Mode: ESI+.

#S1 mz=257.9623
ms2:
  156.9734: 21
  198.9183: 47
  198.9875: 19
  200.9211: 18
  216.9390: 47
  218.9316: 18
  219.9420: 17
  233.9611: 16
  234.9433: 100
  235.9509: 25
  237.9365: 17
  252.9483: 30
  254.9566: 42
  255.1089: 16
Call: Reads as inorganic or metal-containing ion. Estimated probability 0.65. It comes off at 1.5 min.

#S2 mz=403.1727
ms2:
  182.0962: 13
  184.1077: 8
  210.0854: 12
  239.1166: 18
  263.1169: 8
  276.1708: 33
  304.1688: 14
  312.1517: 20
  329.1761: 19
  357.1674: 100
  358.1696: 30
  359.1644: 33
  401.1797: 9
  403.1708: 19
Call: Best ion formula, uncertain: C20H28NaO7+. It comes off at 3.4 min.

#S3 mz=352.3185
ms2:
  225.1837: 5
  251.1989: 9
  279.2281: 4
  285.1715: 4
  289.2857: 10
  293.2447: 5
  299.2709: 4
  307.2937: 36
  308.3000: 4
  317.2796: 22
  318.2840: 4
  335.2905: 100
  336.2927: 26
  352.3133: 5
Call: Composition C22H42NO2+; not identified further. It comes off at 7.2 min.

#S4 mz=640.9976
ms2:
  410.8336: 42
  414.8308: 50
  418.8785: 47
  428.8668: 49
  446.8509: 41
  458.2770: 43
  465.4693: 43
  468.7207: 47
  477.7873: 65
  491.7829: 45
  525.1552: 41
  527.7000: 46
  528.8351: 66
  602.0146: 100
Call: Reads as inorganic or metal-containing ion. Estimated probability 0.65. It comes off at 12.9 min.

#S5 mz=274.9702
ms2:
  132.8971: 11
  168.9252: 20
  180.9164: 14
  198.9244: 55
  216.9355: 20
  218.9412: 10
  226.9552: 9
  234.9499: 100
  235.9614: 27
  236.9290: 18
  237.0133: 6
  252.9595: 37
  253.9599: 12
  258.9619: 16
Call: Reads as inorganic or metal-containing ion. Estimated probability 0.65. It comes off at 14.3 min.

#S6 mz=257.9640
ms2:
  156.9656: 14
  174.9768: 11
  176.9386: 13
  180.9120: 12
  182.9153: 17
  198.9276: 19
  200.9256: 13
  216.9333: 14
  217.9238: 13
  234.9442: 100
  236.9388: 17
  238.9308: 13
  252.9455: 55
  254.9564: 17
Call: Reads as inorganic or metal-containing ion. Estimated probability 0.65. It comes off at 14.4 min.

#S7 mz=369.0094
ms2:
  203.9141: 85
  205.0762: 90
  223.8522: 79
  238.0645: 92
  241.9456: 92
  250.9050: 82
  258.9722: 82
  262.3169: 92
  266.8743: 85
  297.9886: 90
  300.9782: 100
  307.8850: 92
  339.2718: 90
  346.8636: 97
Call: Reads as inorganic or metal-containing ion. Estimated probability 0.65. It comes off at 14.5 min.

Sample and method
Species: Cyanobacteria
Acquired on: microTOF LC
Preparation in this study: Crude extracts and 75% and 100% MeOH fractions after C8 chromatography; analysed by LC-MS on a microTOF LC instrument.
Run details: setting: freshwater; material: culture extract; method: microTOF LC
Project: Freshwater Cyanobacteria Crudes and Fractions University of Hawaii at Manoa
